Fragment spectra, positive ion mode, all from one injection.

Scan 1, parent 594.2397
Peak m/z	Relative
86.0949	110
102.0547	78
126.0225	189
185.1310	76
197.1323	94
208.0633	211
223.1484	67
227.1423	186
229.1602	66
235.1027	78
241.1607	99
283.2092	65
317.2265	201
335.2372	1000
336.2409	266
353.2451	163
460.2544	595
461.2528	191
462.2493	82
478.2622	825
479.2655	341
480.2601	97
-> Likely formula C26H43NO10S2 ([M+H]+, ion C26H44NO10S2+). Likely class: Steroids and steroid derivatives. Elutes at 3.8 min.
Annotated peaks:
- m/z 86.0949 C5H12N+
- m/z 102.0547 C4H8NO2+
- m/z 126.0225 C2H8NO3S+
- m/z 185.1310 C14H17+
- m/z 197.1323 C15H17+
- m/z 208.0633 C7H14NO4S+
- m/z 223.1484 C17H19+
- m/z 227.1423 C16H19O+
- m/z 229.1602 C13H25OS+
- m/z 241.1607 C14H25OS+
- m/z 283.2092 C17H31OS+
- m/z 353.2451 C24H33O2+
- m/z 461.2528 C23H41O7S+
Ranked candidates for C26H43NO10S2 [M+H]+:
- 0.04 CC(CCC(=O)NCCS(=O)(=O)O)C1CCC2C3C(=O)CC4CC(OS(=O)(=O)O)CCC4(C)C3CC(O)C12C (in silico)
- 0.03 CC(CCC(=O)NCCS(=O)(=O)O)C1CCC2C3C(OS(=O)(=O)O)CC4CC(=O)CCC4(C)C3CC(O)C12C (in silico)
- 0.03 CC(CCC(=O)NCCS(=O)(=O)O)C1CCC2C3C(O)CC4CC(=O)CCC4(C)C3CC(OS(=O)(=O)O)C12C (in silico)
- 0.90 other

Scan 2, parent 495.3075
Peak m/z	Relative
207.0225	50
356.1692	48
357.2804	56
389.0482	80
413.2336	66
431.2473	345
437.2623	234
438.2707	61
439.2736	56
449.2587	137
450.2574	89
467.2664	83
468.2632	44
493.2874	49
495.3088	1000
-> Tentative composition C29H44NaO5+. Another ion of the same compound would help confirm this. Elutes at 6.0 min.

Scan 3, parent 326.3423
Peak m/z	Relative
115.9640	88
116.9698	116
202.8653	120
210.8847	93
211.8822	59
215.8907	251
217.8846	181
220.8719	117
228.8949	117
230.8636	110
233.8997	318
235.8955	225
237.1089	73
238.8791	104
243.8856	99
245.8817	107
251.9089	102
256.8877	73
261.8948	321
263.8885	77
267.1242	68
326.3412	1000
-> Formula: undetermined. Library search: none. Elutes at 10.6 min.

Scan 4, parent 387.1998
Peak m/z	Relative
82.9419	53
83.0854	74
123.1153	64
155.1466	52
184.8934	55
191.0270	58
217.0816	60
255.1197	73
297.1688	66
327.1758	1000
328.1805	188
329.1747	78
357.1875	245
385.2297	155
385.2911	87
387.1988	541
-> Losses from the precursor: CH2O to 357.1875, C2H4O2 to 327.1758. Small ions: 83.0854 C6H11+. Formula: undetermined. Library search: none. Elutes at 11.5 min.

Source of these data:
Species: Mus musculus
MS platform: maXis
Run details: material: cecal contents; treatment: control virus (no DREADD) with C21; genotype: TH-Cre; time: day 10 final
